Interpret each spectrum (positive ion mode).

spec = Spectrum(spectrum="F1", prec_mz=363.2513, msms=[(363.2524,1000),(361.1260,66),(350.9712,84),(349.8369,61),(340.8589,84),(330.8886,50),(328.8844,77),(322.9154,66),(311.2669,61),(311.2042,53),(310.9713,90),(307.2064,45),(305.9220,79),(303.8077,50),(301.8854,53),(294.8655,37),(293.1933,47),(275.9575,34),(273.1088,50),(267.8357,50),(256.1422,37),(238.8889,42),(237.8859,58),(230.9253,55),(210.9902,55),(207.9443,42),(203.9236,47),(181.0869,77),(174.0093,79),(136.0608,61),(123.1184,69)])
Ion formula probably C20H36NaO4+. Another ion of the same compound would help confirm this. It comes off at 9.4 min.

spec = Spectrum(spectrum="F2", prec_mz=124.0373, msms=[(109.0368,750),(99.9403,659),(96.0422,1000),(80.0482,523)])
Ion formula probably C4H7NNaO2+. (p = 0.62). It comes off at 8.4 min.
Peak formulas, by exact mass: m/z 80.0482 C3H7NNa+ (loss of CO2); m/z 96.0422 C3H7NNaO+ (loss of CO)

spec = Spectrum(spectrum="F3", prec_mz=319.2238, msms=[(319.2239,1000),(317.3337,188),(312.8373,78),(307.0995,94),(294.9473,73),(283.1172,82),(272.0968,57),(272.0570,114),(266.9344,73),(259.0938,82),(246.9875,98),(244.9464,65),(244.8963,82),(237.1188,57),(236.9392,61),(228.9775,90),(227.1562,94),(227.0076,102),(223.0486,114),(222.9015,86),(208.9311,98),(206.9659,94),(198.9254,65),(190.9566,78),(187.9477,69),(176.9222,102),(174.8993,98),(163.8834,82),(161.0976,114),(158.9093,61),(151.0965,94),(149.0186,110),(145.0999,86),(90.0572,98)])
Ion formula probably C18H32NaO3+. Another ion of the same compound would help confirm this. It comes off at 8.3 min.

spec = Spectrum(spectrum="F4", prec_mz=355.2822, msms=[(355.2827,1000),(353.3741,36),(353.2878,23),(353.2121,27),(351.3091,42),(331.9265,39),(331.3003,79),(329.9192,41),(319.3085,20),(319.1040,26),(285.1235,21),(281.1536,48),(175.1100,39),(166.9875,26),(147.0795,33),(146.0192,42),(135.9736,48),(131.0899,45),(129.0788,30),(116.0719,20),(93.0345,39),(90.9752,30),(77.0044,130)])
Ion formula probably C21H39O4+. A better scan would help confirm this. It comes off at 9.5 min.

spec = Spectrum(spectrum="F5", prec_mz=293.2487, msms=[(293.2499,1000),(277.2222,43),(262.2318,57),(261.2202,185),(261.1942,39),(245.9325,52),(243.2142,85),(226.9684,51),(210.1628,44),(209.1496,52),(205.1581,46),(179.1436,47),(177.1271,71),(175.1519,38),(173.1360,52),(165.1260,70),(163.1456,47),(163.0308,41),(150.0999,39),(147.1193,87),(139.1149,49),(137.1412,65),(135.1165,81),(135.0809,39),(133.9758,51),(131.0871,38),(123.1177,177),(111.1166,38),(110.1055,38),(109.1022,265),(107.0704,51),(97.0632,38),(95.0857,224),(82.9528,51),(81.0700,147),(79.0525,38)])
Ion formula C19H33O2+; adduct and structure open. It comes off at 9.4 min.

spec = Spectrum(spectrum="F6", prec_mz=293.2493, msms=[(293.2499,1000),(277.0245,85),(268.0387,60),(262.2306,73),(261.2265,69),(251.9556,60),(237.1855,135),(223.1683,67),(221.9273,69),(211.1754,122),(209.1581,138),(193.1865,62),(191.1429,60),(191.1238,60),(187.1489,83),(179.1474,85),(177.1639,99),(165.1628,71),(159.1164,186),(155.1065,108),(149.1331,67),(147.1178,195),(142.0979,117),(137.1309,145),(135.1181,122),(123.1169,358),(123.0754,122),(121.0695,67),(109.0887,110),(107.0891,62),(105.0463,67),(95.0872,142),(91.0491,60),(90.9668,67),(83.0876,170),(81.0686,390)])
Ion formula probably C19H33O2+. It comes off at 9.5 min.

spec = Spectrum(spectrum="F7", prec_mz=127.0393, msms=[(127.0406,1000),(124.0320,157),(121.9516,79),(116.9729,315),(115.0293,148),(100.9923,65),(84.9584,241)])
Ion formula probably C6H7O3+. A better scan would help confirm this. It comes off at 9.4 min.

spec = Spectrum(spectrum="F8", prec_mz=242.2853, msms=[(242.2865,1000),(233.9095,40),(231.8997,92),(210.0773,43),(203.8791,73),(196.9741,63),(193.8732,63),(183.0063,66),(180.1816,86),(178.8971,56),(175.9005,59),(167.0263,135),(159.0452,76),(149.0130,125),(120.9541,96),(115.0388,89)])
Ion formula probably C16H36N+. A better scan would help confirm this. It comes off at 9.5 min.

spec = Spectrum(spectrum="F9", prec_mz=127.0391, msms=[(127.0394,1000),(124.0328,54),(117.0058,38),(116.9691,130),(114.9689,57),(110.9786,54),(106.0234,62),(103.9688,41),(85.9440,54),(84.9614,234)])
Ion formula probably C6H7O3+. It comes off at 8.4 min.

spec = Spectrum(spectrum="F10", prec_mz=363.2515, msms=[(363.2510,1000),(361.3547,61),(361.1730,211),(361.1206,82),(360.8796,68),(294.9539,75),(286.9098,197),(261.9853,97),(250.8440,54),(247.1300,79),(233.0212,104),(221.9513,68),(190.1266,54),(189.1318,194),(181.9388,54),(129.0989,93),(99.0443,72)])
Ion formula probably C20H36NaO4+. Another ion of the same compound would help confirm this. It comes off at 9.5 min.

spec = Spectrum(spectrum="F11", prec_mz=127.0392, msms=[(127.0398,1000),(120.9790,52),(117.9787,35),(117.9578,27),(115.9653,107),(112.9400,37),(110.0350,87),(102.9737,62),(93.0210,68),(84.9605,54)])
Ion formula probably C6H7O3+. It comes off at 9.5 min.

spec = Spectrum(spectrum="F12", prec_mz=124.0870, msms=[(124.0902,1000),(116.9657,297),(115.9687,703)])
Ion formula probably C6H10N3+. A better scan would help confirm this. It comes off at 9.6 min.

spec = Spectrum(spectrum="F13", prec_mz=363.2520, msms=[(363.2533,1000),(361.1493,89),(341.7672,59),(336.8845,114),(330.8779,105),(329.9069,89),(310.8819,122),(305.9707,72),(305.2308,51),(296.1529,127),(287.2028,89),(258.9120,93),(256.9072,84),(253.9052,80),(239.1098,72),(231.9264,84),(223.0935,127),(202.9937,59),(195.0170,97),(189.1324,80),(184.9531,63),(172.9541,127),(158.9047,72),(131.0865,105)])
Ion formula probably C20H36NaO4+. Another ion of the same compound would help confirm this. It comes off at 9.4 min.

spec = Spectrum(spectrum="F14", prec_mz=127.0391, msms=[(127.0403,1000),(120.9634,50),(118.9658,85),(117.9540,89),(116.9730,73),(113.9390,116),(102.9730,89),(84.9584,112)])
Ion formula probably C6H7O3+. A better scan would help confirm this. It comes off at 9.6 min.

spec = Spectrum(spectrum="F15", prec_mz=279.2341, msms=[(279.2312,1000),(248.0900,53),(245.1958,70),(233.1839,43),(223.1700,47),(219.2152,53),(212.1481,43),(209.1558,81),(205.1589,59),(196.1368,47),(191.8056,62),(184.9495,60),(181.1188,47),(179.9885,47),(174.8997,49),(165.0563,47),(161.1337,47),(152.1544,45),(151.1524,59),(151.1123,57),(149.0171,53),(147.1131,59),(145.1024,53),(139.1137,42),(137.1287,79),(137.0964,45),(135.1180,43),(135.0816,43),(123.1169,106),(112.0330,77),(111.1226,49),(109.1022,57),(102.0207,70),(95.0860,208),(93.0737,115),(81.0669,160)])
Ion formula probably C18H31O2+. It comes off at 8.3 min.

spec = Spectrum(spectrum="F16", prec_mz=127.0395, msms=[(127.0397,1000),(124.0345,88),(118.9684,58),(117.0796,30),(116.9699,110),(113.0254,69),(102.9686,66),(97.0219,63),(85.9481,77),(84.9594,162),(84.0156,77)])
Ion formula probably C6H7O3+. A better scan would help confirm this. It comes off at 8.4 min.

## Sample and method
Species: Mus musculus
MS platform: maXis
Preparation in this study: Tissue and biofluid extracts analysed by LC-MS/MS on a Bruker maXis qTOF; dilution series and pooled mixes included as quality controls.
Treatment: saline, no Streptococcus
Material: liver
Project: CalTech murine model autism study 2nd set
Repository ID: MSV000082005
